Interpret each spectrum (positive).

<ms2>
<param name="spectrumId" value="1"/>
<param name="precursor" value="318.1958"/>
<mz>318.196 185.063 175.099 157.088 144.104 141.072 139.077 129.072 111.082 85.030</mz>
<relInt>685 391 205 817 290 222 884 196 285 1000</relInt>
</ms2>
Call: A weak lead: CAR 8:1;O2, C15H27NO6, [M+H]+. RT = 2.5 min.
Peaks: m/z 85.030 C4H5O2+; m/z 111.082 C7H11O+; m/z 139.077 C8H11O2+; m/z 141.072 C11H9+; m/z 144.104 C7H14NO2+

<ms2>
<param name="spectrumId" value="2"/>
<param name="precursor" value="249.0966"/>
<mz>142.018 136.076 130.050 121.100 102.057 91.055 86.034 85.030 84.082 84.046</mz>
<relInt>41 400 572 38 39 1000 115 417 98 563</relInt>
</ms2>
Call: Tentative composition C13H14NO4+. What was isolated is the M+1 isotope of that ion. RT = 1.9 min

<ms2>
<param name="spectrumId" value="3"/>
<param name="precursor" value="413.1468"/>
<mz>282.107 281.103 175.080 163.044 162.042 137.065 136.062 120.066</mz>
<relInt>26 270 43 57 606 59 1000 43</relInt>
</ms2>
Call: Likely metal adduct ion. RT = 2.2 min

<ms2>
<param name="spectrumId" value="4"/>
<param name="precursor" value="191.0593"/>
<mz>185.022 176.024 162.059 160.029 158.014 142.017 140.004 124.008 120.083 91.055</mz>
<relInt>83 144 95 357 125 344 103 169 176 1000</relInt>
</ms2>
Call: Candidate ion formulas, none certain: C8H12KN2O+ (score 0.18, explains 62%). RT = 1.7 min

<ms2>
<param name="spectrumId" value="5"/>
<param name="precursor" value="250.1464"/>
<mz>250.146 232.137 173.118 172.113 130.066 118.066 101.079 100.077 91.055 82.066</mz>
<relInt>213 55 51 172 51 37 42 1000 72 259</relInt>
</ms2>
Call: Candidate ion formulas, none certain: C14H20NO3+ (score 0.65, explains 77%); C11H24NO3S+ (score 0.28, explains 73%). The first would be C14H19NO3 as [M+H]+. Under C14H20NO3+: fragments: 172.113 C12H14N+, 130.066 C9H8N+, 100.077 C5H10NO+, 91.055 C7H7+, 82.066 C5H8N+. RT = 2.2 min

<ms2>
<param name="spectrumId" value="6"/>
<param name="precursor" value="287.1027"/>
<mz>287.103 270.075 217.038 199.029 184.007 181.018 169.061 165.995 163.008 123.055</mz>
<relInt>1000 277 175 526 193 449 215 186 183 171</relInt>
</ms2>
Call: Likely Phenylacetylglutamine, NC(=O)CCC(NC(=O)Cc1ccccc1)C(=O)O (C13H16N2O4, [M+Na]+). Likely class: Carboxylic acids and derivatives. RT = 2.1 min.
Possible structures for C13H16N2O4 [M+Na]+ (probability): Phenylacetylglutamine, NC(=O)CCC(NC(=O)Cc1ccccc1)C(=O)O: 74%; none of these: 26%
Peaks: m/z 270.075 C13H13NNaO4+ (loss of NH3); m/z 287.103 precursor

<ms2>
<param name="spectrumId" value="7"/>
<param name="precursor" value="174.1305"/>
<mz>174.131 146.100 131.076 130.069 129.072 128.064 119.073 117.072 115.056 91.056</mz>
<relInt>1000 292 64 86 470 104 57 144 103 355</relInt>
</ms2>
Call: Candidate ion formulas, none certain: C9H20NS+ (score 0.61, explains 69%). The first would be C9H19NS as [M+H]+. Under C9H20NS+: peaks explained: 146.100 C7H16NS+, 130.069 C6H12NS+, 129.072 C7H13S+, 117.072 C6H13S+, 91.056 C4H11S+. Precursor loses C2H4 to 146.100, C2H7N to 129.072, C3H9N to 115.056. RT = 2.7 min

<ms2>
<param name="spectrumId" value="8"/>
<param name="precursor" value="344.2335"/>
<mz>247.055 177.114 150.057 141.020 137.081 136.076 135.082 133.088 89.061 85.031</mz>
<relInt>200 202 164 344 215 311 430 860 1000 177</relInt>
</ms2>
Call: By mass alone: 89.061 C4H9O2+. RT = 2.6 min

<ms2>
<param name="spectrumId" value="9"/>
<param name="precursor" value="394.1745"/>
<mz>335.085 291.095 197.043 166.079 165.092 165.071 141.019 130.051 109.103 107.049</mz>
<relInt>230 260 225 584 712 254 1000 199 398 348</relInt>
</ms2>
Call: By mass alone: 109.103 C8H13+. RT = 2.0 min

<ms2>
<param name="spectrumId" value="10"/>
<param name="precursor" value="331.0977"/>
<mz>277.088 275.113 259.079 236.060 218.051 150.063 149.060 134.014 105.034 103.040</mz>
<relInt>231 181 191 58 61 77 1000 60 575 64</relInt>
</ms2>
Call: Reads as calcium adduct ion (CaC12H21NO7+). RT = 1.7 min

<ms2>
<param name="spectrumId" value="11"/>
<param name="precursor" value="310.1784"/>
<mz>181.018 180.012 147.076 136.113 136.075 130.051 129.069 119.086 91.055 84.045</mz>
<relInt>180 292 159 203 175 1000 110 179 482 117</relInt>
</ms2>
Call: Tentative composition C15H24N3O4+. RT = 1.7 min.
Peaks: m/z 84.045 C4H6NO+; m/z 91.055 C7H7+; m/z 119.086 C9H11+; m/z 129.069 C10H9+; m/z 130.051 C5H8NO3+; m/z 136.075 C8H10NO+; m/z 136.113 C9H14N+; m/z 147.076 C5H11N2O3+

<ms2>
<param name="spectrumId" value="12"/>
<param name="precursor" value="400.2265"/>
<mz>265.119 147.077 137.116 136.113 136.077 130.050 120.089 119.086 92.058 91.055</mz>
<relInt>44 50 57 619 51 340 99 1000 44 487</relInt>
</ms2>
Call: Candidate ion formulas, none certain: C19H34N3O4S+ (score 0.21, explains 95%). RT = 1.7 min

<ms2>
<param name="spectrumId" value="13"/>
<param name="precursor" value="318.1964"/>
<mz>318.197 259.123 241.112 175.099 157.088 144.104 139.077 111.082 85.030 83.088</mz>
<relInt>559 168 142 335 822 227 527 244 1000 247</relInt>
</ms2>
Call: Precursor loses C3H9N to 259.123. By mass alone: 85.030 C4H5O2+. RT = 2.6 min

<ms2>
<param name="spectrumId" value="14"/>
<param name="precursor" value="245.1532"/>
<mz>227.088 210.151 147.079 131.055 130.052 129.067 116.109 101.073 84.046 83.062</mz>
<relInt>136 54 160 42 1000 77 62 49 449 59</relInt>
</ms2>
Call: Likely hexanoylglutamine, CCCCCC(=O)NC(CCC(N)=O)C(=O)O (C11H20N2O4, [M+H]+). Likely class: Carboxylic acids and derivatives. RT = 2.6 min.
Possible structures for C11H20N2O4 [M+H]+ (probability): hexanoylglutamine, CCCCCC(=O)NC(CCC(N)=O)C(=O)O: 75%; none of these: 25%
Peaks: m/z 83.062 C4H7N2+; m/z 84.046 C4H6NO+; m/z 101.073 C4H9N2O+; m/z 116.109 C6H14NO+ (*NC(=O)CCCCC); m/z 129.067 C5H9N2O2+; m/z 130.052 C5H8NO3+ (*C(CCC(N)=O)C(=O)O); m/z 147.079 C10H11O+ (loss of CH10N2O3)

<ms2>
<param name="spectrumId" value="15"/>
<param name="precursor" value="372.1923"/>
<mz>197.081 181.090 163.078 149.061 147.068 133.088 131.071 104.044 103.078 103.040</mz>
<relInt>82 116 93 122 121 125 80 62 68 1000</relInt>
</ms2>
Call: Candidate ion formulas, none certain: C20H26N3O4+ (score 0.42, explains 87%). RT = 2.5 min

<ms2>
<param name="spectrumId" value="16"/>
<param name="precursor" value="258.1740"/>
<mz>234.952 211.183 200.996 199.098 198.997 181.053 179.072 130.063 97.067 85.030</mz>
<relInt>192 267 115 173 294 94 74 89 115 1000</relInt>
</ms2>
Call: By mass alone: 85.030 C4H5O2+. RT = 2.5 min

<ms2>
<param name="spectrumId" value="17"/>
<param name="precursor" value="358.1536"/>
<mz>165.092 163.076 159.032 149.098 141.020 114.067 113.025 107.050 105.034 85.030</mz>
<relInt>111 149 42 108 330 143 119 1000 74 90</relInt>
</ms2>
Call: By mass alone: 113.025 C5H5O3+, 85.030 C4H5O2+. RT = 2.1 min

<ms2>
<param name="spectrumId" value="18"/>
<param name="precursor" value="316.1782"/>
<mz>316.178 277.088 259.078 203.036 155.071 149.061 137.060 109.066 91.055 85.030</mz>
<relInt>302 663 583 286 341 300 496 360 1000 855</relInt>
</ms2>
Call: Ion C15H26NO6+, likely [M+H]+ of C15H25NO6; structure open. RT = 1.8 min.
Peaks: m/z 85.030 C4H5O2+; m/z 91.055 C7H7+; m/z 109.066 C7H9O+; m/z 137.060 C8H9O2+; m/z 149.061 C9H9O2+; m/z 155.071 C8H11O3+; m/z 316.178 precursor

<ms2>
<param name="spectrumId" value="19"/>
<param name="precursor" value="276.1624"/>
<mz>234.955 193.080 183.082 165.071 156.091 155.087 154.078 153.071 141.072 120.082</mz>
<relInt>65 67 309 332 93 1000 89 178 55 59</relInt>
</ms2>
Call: Candidate ion formulas, none certain: C16H22NO3+ (score 0.20, explains 63%). RT = 2.2 min

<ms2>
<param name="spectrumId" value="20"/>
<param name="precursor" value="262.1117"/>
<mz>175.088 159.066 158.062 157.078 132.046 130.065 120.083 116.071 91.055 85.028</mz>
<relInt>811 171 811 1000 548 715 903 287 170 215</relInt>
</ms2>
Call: By mass alone: 116.071 C5H10NO2+. RT = 2.2 min

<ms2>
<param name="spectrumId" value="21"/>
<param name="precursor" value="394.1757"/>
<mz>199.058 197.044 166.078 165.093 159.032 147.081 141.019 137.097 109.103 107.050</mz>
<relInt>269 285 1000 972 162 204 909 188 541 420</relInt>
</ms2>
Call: By mass alone: 109.103 C8H13+. RT = 2.1 min

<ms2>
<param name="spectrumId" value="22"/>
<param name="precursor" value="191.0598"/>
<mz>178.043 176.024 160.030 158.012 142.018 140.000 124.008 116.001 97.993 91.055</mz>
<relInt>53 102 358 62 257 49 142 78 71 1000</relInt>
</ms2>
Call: Candidate ion formulas, none certain: C8H12KN2O+ (score 0.16, explains 61%). RT = 2.0 min

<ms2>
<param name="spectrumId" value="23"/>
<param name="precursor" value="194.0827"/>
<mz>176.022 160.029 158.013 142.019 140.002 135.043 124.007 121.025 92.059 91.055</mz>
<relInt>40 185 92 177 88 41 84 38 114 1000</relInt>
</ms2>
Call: Candidate ion formulas, none certain: C10H12NO3+ (score 0.42, explains 33%). RT = 2.0 min

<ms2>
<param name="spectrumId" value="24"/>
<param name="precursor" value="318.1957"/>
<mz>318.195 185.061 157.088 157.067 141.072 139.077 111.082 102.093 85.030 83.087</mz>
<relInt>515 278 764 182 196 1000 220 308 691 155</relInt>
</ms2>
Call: By mass alone: 85.030 C4H5O2+, 83.087 C6H11+. RT = 2.4 min

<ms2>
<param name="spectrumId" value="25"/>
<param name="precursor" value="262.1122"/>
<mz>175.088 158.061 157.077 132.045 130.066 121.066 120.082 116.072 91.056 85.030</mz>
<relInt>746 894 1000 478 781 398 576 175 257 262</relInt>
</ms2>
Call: By mass alone: 116.072 C5H10NO2+, 85.030 C4H5O2+. RT = 2.2 min

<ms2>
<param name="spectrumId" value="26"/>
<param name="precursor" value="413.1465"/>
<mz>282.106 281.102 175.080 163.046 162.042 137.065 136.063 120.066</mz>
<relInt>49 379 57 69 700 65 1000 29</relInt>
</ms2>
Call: Likely metal adduct ion. RT = 2.1 min

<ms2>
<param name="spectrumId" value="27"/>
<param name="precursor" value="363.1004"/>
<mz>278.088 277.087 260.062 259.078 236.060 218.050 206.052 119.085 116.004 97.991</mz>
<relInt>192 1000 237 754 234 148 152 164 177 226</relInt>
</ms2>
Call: Reads as calcium adduct ion (CaC14H19N4O5+). RT = 1.8 min

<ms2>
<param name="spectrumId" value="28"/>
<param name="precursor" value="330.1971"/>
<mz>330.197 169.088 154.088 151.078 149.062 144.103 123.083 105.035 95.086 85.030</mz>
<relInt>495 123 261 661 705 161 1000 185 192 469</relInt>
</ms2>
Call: By mass alone: 95.086 C7H11+, 85.030 C4H5O2+. RT = 2.6 min

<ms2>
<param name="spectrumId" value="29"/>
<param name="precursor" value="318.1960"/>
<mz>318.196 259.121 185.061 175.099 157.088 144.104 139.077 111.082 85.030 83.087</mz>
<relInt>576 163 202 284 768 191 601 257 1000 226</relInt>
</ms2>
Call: Precursor loses C3H9N to 259.121. By mass alone: 85.030 C4H5O2+, 83.087 C6H11+. RT = 2.5 min

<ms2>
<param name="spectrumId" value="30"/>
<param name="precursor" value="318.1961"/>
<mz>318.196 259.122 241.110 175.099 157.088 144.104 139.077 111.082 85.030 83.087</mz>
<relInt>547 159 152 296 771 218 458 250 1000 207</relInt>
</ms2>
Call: Precursor loses C3H9N to 259.122. By mass alone: 144.104 C7H14NO2+, 85.030 C4H5O2+, 83.087 C6H11+. RT = 2.5 min

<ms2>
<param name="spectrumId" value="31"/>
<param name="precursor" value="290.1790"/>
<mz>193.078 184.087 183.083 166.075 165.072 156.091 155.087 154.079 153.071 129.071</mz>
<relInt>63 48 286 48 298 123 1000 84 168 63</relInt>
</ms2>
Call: Tentative composition C17H24NO3+. A better scan would help confirm this. RT = 2.4 min.
Peaks: m/z 129.071 C10H9+; m/z 153.071 C12H9+; m/z 155.087 C12H11+

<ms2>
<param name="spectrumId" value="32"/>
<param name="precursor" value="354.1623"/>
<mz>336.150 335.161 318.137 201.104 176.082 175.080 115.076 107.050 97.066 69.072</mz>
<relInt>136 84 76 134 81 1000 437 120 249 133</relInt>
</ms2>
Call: Tentative composition C14H28NO7S+. RT = 2.2 min.
Peaks: m/z 69.072 C5H9+; m/z 97.066 C6H9O+; m/z 107.050 C7H7O+; m/z 115.076 C6H11O2+; m/z 175.080 C8H15O2S+; m/z 318.137 C14H24NO5S+ (loss of 2 H2O); m/z 336.150 C14H26NO6S+ (loss of H2O)

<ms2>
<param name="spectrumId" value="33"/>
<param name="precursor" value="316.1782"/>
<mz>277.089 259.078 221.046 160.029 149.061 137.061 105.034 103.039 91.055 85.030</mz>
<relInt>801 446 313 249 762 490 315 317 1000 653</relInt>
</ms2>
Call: Ion C15H26NO6+, likely [M+H]+ of C15H25NO6; structure open. RT = 2.0 min.
Peaks: m/z 85.030 C4H5O2+; m/z 91.055 C7H7+; m/z 103.039 C4H7O3+; m/z 105.034 C7H5O+; m/z 137.061 C8H9O2+; m/z 149.061 C9H9O2+

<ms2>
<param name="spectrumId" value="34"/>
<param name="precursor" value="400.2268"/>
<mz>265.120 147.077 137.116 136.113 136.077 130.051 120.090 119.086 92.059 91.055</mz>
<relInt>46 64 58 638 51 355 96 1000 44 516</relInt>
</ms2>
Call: Candidate ion formulas, none certain: C19H34N3O4S+ (score 0.21, explains 93%). By mass alone: 136.113 C9H14N+. RT = 1.7 min

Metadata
Species: Homo sapiens
Acquired on: impact
Run details: clinical group: type 1 diabetes; material: Urine; method: C18 RP-UHPLC, positive mode, Bruker Maxis Impact
Dataset: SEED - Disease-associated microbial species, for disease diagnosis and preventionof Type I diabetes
Keywords: SEED Grants, GNPS, Metabolomics, Type 1 Diabetes
MassIVE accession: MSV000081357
